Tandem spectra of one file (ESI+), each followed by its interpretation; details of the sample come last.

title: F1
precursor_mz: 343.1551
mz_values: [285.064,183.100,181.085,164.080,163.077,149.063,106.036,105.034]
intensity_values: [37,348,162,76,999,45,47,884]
[M+H]+ of C20H22O5; a weak lead is Di(propylene glycol) dibenzoate, CC(COCC(C)OC(=O)c1ccccc1)OC(=O)c1ccccc1 or something close to it. Confidence 0.62. Eluted at 1.2 min.
Fragment ions: 105.034 C7H5O+; 163.077 C10H11O2+ loss of C10H12O3; 181.085 C10H13O3+ loss of C10H10O2; 183.100 C10H15O3+ loss of C10H8O2
Structure candidates for C20H22O5 [M+H]+, most likely first: Di(propylene glycol) dibenzoate, CC(COCC(C)OC(=O)c1ccccc1)OC(=O)c1ccccc1 31%; 2-(2-benzoyloxypropoxy)propyl benzoate, CC(COC(=O)c1ccccc1)OCC(C)OC(=O)c1ccccc1 20%; 3-(3-benzoyloxypropoxy)propyl benzoate, O=C(OCCCOCCCOC(=O)c1ccccc1)c1ccccc1 10%; 3-(2-benzoyloxypropoxy)propyl benzoate, CC(COCCCOC(=O)c1ccccc1)OC(=O)c1ccccc1 4%; something else 35%

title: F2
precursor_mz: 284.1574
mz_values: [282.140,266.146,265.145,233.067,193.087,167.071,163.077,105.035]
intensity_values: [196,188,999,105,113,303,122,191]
Candidate ion formulas, none certain: C13H22N3O4+ 0.47. Eluted at 2.8 min.

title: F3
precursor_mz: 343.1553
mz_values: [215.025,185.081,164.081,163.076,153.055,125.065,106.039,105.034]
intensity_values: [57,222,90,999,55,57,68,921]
Tentatively Di(propylene glycol) dibenzoate, CC(COCC(C)OC(=O)c1ccccc1)OC(=O)c1ccccc1 (C20H22O5, [M+H]+). Confidence 0.60. Eluted at 2.2 min.
Fragment ions: 105.034 C7H5O+; 153.055 C8H9O3+ loss of C12H14O2; 163.076 C10H11O2+ loss of C10H12O3; 185.081 C9H13O4+ loss of C11H10O
Structure candidates for C20H22O5 [M+H]+, most likely first: Di(propylene glycol) dibenzoate, CC(COCC(C)OC(=O)c1ccccc1)OC(=O)c1ccccc1 60%; 2-(2-benzoyloxypropoxy)propyl benzoate, CC(COC(=O)c1ccccc1)OCC(C)OC(=O)c1ccccc1 11%; 3-(3-benzoyloxypropoxy)propyl benzoate, O=C(OCCCOCCCOC(=O)c1ccccc1)c1ccccc1 10%; 2-(1-benzoyloxypropan-2-yloxy)propyl benzoate, CC(COC(=O)c1ccccc1)OC(C)COC(=O)c1ccccc1 9%; something else 10%

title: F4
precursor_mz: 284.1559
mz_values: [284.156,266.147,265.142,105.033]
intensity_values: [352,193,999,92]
Ion formula probably C13H24NaO5+. What was isolated is the M+1 isotope of that ion. Confidence 0.56. Eluted at 2.9 min.

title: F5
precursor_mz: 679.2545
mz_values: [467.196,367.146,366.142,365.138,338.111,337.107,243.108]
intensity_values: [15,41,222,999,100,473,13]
Candidate ion formulas, none certain: C40H39O10+ 0.16. Eluted at 2.9 min.

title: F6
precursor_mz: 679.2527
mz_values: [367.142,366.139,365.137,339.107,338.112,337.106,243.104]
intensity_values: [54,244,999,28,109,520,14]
Candidate ion formulas, none certain: C40H39O10+ 0.16. Eluted at 0.7 min.

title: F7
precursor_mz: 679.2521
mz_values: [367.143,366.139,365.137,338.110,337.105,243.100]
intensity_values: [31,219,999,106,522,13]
Candidate ion formulas, none certain: C40H39O10+ 0.15. Eluted at 1.3 min.

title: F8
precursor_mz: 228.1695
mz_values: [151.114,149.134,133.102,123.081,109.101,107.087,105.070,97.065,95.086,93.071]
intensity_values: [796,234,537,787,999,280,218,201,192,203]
Ion C13H23O3+, likely [M+H]+ of C13H22O3; structure open. What was isolated is the M+1 isotope of that ion. Confidence 0.73. Eluted at 3.4 min.

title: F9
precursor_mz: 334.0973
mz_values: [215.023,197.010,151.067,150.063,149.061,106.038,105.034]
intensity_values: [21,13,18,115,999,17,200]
No annotation. Eluted at 2.2 min.

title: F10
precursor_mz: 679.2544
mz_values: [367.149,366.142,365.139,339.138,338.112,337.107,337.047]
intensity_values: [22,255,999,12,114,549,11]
Candidate ion formulas, none certain: C40H39O10+ 0.15. Eluted at 2.8 min.

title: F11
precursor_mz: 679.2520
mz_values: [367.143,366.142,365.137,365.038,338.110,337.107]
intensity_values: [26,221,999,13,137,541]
Candidate ion formulas, none certain: C40H39O10+ 0.15. Eluted at 2.3 min.

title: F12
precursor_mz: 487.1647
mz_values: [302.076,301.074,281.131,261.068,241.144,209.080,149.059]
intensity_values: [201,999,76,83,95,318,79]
Candidate ion formulas, none certain: C25H27O10+ 0.13. Eluted at 2.7 min.

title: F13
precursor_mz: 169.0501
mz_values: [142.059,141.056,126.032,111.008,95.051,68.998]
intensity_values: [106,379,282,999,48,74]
Tentatively 2,6-Dimethoxyquinone, COC1=CC(=O)C=C(OC)C1=O (C8H8O4, [M+H]+). Likely class: Organooxygen compounds. Confidence 0.60. Eluted at 1.8 min.
Fragment ions: 68.998 C3HO2+ loss of C5H8O2; 95.051 C6H7O+ loss of C2H2O3; 111.008 C5H3O3+ loss of C3H6O; 141.056 C7H9O3+ loss of CO
Structure candidates for C8H8O4 [M+H]+, most likely first: 2,6-Dimethoxyquinone, COC1=CC(=O)C=C(OC)C1=O 60%; 2,5-Dimethoxy-1,4-benzoquinone, COC1=CC(=O)C(OC)=CC1=O 14%; 4,5-dimethoxycyclohexa-3,5-diene-1,2-dione, COC1=CC(=O)C(=O)C=C1OC 5%; 3,5-dimethoxycyclohexa-3,5-diene-1,2-dione, COC1=CC(=O)C(=O)C(OC)=C1 4%; something else 17%

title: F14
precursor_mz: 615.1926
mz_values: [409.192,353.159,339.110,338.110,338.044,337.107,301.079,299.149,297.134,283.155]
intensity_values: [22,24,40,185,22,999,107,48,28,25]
Candidate ion formulas, none certain: C27H35O16+ 0.51. Top candidate: [M+H]+ of C27H34O16. If C27H35O16+: main product ions: 337.107 C20H17O5+, 301.079 C9H17O11+, 299.149 C15H23O6+. Eluted at 2.8 min.

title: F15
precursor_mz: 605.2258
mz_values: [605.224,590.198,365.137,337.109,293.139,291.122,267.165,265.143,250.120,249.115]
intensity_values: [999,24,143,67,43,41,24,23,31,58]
Ion C28H38NaO13+, likely [M+Na]+ of C28H38O13; structure open. A better scan would help confirm this. Confidence 0.86. Eluted at 3.1 min.
Fragment ions: 249.115 C14H17O4+; 365.137 C20H22NaO5+; 605.224 C28H38NaO13+ (precursor)

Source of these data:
Source: Homo sapiens
MS platform: maXis
Preparation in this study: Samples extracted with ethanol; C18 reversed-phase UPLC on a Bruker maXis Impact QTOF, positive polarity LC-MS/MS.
Material: skin swab
Method: C18 RP-UPLC maXis Impact positive mode
Clinical group: healthy late preterm infant
